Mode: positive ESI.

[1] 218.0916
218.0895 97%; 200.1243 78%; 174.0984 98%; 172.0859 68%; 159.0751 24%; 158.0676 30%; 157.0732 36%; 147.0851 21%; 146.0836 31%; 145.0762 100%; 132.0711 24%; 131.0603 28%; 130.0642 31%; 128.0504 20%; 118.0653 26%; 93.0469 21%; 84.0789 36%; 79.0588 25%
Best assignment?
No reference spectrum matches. No confident formula. Neutral losses: CH2O2 to 172.0859. By mass alone: 145.0762 C9H9N2+, 131.0603 C8H7N2+, 128.0504 C9H6N+, 118.0653 C8H8N+. Eluted at 2.2 min.

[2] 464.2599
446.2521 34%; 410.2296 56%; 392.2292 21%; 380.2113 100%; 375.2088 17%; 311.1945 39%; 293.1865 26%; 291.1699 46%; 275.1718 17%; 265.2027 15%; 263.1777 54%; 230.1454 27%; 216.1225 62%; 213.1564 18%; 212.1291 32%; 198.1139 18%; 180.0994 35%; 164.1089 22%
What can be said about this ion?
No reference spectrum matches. No confident formula. Neutral losses: H2O to 446.2521, 3 H2O to 410.2296. Eluted at 2.2 min.

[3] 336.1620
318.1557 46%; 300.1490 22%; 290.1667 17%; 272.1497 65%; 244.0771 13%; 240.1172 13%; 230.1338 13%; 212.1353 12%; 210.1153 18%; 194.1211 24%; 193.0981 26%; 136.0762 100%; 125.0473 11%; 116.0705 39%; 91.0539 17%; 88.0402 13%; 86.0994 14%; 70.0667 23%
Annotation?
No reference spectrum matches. No confident formula. By mass alone: 136.0762 C8H10NO+, 116.0705 C5H10NO2+, 91.0539 C7H7+, 88.0402 C3H6NO2+. Eluted at 2.2 min.

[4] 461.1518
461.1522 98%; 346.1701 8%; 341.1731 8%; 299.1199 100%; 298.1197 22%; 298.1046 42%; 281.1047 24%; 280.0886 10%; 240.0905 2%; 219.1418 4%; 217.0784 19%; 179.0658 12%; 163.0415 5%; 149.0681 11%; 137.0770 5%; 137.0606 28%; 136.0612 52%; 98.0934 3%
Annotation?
Ion C17H26N5O8S+, likely [M+H]+ of C17H25N5O8S; structure open. What was isolated is the M+1 isotope of that ion. (p = 0.83). Eluted at 2.3 min.

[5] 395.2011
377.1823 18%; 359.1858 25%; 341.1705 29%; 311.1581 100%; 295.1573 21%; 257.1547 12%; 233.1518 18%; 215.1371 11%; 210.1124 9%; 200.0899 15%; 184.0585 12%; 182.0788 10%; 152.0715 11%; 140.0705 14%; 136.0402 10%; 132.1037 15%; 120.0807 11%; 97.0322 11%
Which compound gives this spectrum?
Ion C16H31N2O9+, likely [M+H]+ of C16H30N2O9; structure open. Likely class: Carboxylic acids and derivatives. (p = 0.82). Eluted at 2.3 min.
Assigned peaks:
- 341.1705: C16H25N2O6+ loss of 3 H2O
- 210.1124: C11H16NO3+ loss of C5H15NO6
- 152.0715: C8H10NO2+
- 140.0705: C7H10NO2+
- 136.0402: C7H6NO2+
- 120.0807: C8H10N+

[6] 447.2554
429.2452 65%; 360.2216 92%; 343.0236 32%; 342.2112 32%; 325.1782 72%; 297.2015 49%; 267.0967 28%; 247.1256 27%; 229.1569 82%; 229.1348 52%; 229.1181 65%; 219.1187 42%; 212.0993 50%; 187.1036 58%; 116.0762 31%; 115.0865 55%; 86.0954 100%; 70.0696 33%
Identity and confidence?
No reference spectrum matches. No confident formula. Neutral losses: H2O to 429.2452. By mass alone: 115.0865 C5H11N2O+. Eluted at 2.3 min.

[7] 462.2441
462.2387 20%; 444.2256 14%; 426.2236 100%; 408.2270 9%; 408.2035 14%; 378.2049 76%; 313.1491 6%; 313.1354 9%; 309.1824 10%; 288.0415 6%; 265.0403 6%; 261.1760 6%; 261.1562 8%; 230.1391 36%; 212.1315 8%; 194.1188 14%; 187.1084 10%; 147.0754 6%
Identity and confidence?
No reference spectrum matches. No confident formula. Neutral losses: 2 H2O to 426.2236. Eluted at 2.3 min.

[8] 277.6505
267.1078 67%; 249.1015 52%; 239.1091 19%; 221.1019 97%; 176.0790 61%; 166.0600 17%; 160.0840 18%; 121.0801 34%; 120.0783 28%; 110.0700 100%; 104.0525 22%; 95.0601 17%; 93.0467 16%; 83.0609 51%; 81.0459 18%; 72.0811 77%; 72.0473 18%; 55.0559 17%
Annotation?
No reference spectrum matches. No confident formula. By mass alone: 72.0811 C4H10N+. Eluted at 2.3 min.

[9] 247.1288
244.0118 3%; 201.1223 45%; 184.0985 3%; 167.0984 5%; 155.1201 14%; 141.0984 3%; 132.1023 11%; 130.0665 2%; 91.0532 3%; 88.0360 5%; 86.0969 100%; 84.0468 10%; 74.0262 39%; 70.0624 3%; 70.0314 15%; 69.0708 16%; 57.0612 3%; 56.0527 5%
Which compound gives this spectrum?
Ion C10H19N2O5+, likely [M+H]+ of C10H18N2O5; structure open. A better scan would help confirm this. (p = 0.93). Eluted at 2.3 min.
Assigned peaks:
- 132.1023: C6H14NO2+ loss of C4H5NO3
- 86.0969: C5H12N+ loss of C5H7NO5
- 69.0708: C5H9+ loss of C5H10N2O5
Ranked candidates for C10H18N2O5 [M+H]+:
- Asp-Ile, CCC(C)C(NC(=O)C(N)CC(=O)O)C(=O)O: 30%
- aspartylleucine, CC(C)CC(NC(=O)C(N)CC(=O)O)C(=O)O: 16%
- none of these: 54%

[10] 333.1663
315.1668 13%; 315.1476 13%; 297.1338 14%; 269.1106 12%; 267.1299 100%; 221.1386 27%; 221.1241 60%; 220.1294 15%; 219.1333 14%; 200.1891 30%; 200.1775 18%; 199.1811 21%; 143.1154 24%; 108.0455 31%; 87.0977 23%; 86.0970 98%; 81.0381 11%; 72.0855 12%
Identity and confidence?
Ion formula probably C14H25N2O7+. Another ion of the same compound would help confirm this. Eluted at 2.3 min.

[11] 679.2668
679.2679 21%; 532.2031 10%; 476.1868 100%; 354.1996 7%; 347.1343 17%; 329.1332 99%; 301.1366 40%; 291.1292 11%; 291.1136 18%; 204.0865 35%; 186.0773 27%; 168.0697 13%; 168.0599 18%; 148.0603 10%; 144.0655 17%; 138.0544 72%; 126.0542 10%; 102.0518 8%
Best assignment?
Likely (NAG)(anNAM)-Ae, CC(=O)NC1C(OC2C3COC(O3)C(NC(C)=O)C2OC(C)C(=O)NC(C)C(=O)NC(CCC(=O)O)C(=O)O)OC(CO)C(O)C1O or a close isomer (C27H42N4O16, [M+H]+). (p = 0.82). Eluted at 2.4 min.
Assigned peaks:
- 679.2679: precursor
- 532.2031: C23H34NO13+ loss of C4H9N3O3
- 476.1868: C19H30N3O11+
- 301.1366: C8H21N4O8+
- 291.1292: C10H19N4O6+
- 204.0865: C8H14NO5+
- 186.0773: C8H12NO4+
- 148.0603: C5H10NO4+
- 144.0655: C6H10NO3+
- 138.0544: C7H8NO2+
Ranked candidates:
- (NAG)(anNAM)-Ae, CC(=O)NC1C(OC2C3COC(O3)C(NC(C)=O)C2OC(C)C(=O)NC(C)C(=O)NC(CCC(=O)O)C(=O)O)OC(CO)C(O)C1O as [M+H]+: 49%
- (NAG)(NAM)-Ae, CC(=O)NC1C(OC2C(CO)OC(O)C(NC(C)=O)C2OC(C)C(=O)NC(C)C(=O)NC(CCC(=O)O)C(=O)O)OC(CO)C(O)C1O as [M+H-H2O]+: 4%
- none of these: 47%

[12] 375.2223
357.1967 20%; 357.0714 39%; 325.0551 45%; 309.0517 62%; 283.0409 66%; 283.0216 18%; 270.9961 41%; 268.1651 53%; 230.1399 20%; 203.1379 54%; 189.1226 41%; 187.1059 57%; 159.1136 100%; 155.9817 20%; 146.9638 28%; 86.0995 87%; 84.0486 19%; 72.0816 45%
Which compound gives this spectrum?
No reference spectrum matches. No confident formula. By mass alone: 72.0816 C4H10N+. Eluted at 2.4 min.

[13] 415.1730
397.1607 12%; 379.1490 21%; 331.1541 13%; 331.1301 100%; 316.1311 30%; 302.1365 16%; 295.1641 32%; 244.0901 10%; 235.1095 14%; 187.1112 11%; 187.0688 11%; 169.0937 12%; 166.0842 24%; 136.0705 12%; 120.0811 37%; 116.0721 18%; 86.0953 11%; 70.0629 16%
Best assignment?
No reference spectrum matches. No confident formula. Neutral losses: C6H12O6 to 235.1095. By mass alone: 120.0811 C8H10N+. Eluted at 2.4 min.

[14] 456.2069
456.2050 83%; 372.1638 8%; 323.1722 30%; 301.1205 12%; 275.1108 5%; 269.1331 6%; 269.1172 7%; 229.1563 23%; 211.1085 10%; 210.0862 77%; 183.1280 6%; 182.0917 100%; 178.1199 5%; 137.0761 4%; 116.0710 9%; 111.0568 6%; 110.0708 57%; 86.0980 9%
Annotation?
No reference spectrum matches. No confident formula. By mass alone: 116.0710 C5H10NO2+, 110.0708 C5H8N3+. Eluted at 2.4 min.

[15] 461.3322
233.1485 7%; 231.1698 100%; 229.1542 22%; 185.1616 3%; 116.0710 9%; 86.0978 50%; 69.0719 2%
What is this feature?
Ion C22H45N4O6+, likely [2M+H]+ of C11H22N2O3; structure open. Another ion of the same compound would help confirm this. (p = 0.73). Eluted at 2.4 min.
Assigned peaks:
- 231.1698: C11H23N2O3+
- 229.1542: C11H21N2O3+
- 116.0710: C5H10NO2+

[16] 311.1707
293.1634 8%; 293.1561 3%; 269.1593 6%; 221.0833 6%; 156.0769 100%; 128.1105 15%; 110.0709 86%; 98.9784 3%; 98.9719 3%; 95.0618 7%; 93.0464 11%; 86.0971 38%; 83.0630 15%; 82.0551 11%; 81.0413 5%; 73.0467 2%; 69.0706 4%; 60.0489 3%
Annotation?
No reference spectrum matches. Formula candidates: C14H23N4O4+ (score 0.41, explains 43%). By mass alone: 156.0769 C6H10N3O2+, 110.0709 C5H8N3+, 86.0971 C5H12N+. Eluted at 2.4 min.

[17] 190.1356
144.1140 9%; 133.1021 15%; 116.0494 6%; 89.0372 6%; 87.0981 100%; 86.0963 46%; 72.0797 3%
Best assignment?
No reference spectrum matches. No confident formula. By mass alone: 133.1021 C10H13+, 116.0494 C8H6N+, 86.0963 C5H12N+. Eluted at 2.4 min.

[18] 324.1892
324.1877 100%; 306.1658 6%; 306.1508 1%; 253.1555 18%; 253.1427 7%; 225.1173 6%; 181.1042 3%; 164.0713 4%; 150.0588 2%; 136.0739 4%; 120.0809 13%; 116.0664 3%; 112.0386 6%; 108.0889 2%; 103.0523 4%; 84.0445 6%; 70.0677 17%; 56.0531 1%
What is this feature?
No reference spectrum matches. No confident formula. By mass alone: 120.0809 C8H10N+, 84.0445 C4H6NO+. Eluted at 2.4 min.

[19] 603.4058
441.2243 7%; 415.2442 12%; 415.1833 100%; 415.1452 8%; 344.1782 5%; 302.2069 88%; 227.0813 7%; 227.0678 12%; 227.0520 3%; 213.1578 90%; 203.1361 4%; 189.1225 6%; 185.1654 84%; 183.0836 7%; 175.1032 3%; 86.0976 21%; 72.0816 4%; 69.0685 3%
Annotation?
The ion is C28H55N6O8+. (p = 0.99). Eluted at 2.4 min.
Assigned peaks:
- 415.2442: C20H35N2O7+ loss of C8H20N4O
- 344.1782: C10H26N5O8+
- 302.2069: C14H28N3O4+
- 227.0813: C13H11N2O2+
- 185.1654: C10H21N2O+
- 86.0976: C5H12N+
- 72.0816: C4H10N+

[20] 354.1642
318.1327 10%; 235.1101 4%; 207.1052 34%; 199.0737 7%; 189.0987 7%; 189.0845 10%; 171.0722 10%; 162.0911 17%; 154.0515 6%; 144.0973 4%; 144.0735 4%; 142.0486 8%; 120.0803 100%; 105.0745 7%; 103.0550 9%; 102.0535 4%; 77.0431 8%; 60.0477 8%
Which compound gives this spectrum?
Ion C16H24N3O6+, likely [M+H]+ of C16H23N3O6; structure open. A better scan would help confirm this. (p = 0.74). Eluted at 2.5 min.
Assigned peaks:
- 207.1052: C15H13N+•
- 162.0911: C10H12NO+ loss of C6H12N2O5
- 120.0803: C8H10N+
- 103.0550: C8H7+
Ranked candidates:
- Phe-Ser-Thr, CC(O)C(NC(=O)C(CO)NC(=O)C(N)Cc1ccccc1)C(=O)O as [M+H]+: 14%
- Ser-Phe-Thr, CC(O)C(NC(=O)C(Cc1ccccc1)NC(=O)C(N)CO)C(=O)O as [M+H]+: 5%
- Phe-Thr-Ser, CC(O)C(NC(=O)C(N)Cc1ccccc1)C(=O)NC(CO)C(=O)O as [M+H]+: 4%
- CC(=O)NC(Cc1ccccc1)C(=O)NC(CCC(=O)O)C(=O)O as [M+NH4]+: 3%
- NC(Cc1ccccc1)C(=O)NC(CO)C(=O)NC(CCO)C(=O)O as [M+H]+ (in silico): 3%
- none of these: 71%

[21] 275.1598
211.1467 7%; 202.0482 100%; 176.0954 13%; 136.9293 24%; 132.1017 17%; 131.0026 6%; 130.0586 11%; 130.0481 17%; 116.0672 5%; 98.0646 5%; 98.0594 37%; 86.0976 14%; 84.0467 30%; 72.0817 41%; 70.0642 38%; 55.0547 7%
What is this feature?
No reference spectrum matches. No confident formula. Neutral losses: C8H13NO5 to 72.0817. By mass alone: 72.0817 C4H10N+, 55.0547 C4H7+. Eluted at 2.5 min.

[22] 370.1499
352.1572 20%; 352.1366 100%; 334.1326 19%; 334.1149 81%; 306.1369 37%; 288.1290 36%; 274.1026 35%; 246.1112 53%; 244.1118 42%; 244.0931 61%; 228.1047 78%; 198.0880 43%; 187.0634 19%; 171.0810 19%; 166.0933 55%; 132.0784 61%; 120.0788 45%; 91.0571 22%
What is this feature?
Ion formula probably C17H24NO8+. Eluted at 2.5 min.

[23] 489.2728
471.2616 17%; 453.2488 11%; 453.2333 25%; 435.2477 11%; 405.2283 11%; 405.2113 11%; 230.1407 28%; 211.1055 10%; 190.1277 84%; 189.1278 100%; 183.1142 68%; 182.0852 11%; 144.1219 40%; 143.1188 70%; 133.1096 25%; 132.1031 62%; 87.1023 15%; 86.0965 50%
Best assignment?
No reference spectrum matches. No confident formula. By mass alone: 143.1188 C7H15N2O+, 86.0965 C5H12N+. Eluted at 2.5 min.

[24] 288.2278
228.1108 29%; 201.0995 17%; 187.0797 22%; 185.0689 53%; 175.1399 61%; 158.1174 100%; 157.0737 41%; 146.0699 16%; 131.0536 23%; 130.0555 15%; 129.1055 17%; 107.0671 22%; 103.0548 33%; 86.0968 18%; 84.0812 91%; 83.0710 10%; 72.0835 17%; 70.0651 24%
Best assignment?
Ion C14H30N3O3+, likely [M+H]+ of C14H29N3O3; structure open. (p = 0.80). Eluted at 2.5 min.
Assigned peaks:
- 158.1174: C8H16NO2+ loss of C6H14N2O
- 103.0548: C8H7+ loss of C6H23N3O3
- 86.0968: C5H12N+
- 84.0812: C5H10N+
- 70.0651: C4H8N+
Ranked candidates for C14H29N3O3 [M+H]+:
- CCOC(=O)C(CCCCN)NC(=O)C(N)C(C)CC (in silico): 11%
- none of these: 89%

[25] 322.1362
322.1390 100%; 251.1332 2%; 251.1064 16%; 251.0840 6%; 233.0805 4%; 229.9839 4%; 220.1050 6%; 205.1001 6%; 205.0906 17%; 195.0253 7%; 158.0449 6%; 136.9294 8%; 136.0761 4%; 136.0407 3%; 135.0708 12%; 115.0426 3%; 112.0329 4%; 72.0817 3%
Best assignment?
Ion formula probably C13H21N3NaO5+. Another ion of the same compound would help confirm this. Eluted at 2.5 min.

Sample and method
Source given for the study: vinegar
Instrument: Agilent 5977B,  TripleTOF5600
Material: commercial vinegar
Project: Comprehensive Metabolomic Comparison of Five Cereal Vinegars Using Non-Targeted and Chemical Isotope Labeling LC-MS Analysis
Tags: GC-MS, LC-MS
